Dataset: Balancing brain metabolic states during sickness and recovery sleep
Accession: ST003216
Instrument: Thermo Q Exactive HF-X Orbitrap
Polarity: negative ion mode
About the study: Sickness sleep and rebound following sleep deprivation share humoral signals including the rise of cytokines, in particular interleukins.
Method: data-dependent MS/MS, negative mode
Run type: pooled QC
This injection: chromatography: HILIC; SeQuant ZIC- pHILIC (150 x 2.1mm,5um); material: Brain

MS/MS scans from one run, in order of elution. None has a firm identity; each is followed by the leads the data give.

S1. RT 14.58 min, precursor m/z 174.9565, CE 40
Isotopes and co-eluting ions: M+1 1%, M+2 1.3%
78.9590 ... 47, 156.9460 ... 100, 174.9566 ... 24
[M-H]- of CH6O6P2, probably Medronic acid, O=P(O)(O)CP(=O)(O)O. Likely class: Organic phosphonic acids and derivatives.
Annotated peaks: m/z 78.9590 O3P- metaphosphate | m/z 156.9460 CH3O5P2- (loss of H2O) | m/z 174.9566 CH5O6P2- precursor
Structure candidates for CH6O6P2 [M-H]-, most likely first: Medronic acid, O=P(O)(O)CP(=O)(O)O 81% | something else 19%

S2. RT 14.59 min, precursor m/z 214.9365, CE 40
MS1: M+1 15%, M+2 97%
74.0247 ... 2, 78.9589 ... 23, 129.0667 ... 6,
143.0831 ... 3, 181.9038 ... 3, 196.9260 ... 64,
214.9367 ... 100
Likely inorganic or metal-containing ion.

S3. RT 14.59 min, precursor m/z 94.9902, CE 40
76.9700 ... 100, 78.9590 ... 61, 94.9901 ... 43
Tentative composition CH4O3P-. The spectrum may be mixed.

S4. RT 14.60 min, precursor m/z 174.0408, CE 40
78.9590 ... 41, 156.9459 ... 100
Tentative composition C6H8NO5-. Much of the strong signal is not assigned to this ion. The spectrum may be mixed.

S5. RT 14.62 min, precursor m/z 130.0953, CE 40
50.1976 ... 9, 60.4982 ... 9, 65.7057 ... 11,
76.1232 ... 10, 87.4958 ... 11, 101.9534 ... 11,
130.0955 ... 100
Composition C7H13O2-; not identified further. The selected precursor is its M+1 isotope peak.

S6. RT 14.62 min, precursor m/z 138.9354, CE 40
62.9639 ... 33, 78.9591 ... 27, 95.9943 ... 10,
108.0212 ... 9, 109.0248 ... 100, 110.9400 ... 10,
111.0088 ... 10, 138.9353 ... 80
Not annotated. The spectrum may be mixed.

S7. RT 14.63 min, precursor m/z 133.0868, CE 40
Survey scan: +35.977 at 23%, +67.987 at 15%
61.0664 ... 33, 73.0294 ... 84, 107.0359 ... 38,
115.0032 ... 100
Composition C6H13O3-; not identified further.

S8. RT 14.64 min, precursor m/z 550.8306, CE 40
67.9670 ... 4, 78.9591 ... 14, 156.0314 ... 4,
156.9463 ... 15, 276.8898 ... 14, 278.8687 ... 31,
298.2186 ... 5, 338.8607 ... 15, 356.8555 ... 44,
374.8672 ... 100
Likely inorganic or metal-containing ion.

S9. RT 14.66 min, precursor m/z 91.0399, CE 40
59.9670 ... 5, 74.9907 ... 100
Tentative composition C3H7O3-. This scan alone may not settle the call. Much of the strong signal is not assigned to this ion. The spectrum may be mixed.

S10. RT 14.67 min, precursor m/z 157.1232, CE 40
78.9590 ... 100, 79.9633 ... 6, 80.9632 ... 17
Tentative composition C9H17O2-. Much of the strong signal is not assigned to this ion. The spectrum may be mixed.

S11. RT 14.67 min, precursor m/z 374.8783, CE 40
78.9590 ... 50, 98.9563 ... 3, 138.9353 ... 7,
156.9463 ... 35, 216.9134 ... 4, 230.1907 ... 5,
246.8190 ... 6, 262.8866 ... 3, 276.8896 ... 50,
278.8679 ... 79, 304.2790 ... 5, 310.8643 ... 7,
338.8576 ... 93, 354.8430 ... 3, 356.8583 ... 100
Likely inorganic or metal-containing ion. The spectrum may be mixed.

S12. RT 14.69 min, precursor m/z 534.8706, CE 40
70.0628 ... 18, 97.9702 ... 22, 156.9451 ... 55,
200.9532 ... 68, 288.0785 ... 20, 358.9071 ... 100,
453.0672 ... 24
Likely inorganic or metal-containing ion.

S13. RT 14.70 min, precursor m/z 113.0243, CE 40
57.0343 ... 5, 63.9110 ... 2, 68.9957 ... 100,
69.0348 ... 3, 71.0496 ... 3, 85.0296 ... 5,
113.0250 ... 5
Ion C5H5O3-, likely [M-H]- of C5H6O3; structure open. Much of the strong signal is not assigned to this ion. The spectrum may be mixed.

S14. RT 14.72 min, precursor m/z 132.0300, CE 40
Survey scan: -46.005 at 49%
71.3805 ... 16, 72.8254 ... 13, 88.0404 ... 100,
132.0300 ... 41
Composition C4H6NO4-; not identified further. This scan alone may not settle the call.
Annotated peaks: m/z 88.0404 C3H6NO2- (loss of CO2) | m/z 132.0300 C4H6NO4- precursor

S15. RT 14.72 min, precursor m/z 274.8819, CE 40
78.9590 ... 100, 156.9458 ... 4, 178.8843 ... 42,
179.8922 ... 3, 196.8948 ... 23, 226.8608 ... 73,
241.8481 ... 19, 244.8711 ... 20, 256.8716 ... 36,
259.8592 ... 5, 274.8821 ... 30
Likely inorganic or metal-containing ion.

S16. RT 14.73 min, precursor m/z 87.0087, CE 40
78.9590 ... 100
Tentative composition C3H3O3-. Much of the strong signal is not assigned to this ion. The spectrum may be mixed.

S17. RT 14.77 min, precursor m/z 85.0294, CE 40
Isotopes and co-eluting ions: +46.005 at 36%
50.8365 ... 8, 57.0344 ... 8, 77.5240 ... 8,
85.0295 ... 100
Composition C4H5O2-; not identified further. May be an in-source fragment.

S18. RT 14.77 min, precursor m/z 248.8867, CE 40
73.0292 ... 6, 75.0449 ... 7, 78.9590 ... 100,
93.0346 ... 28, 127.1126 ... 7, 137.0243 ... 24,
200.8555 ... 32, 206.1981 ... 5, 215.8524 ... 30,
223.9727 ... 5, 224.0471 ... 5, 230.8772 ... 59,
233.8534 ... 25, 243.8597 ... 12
Likely inorganic or metal-containing ion. The spectrum may be mixed.

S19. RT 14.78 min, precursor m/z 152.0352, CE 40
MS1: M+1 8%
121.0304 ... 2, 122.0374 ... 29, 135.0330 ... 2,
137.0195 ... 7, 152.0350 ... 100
Ion C7H6NO3-, likely [M-H]- of C7H7NO3; structure open.
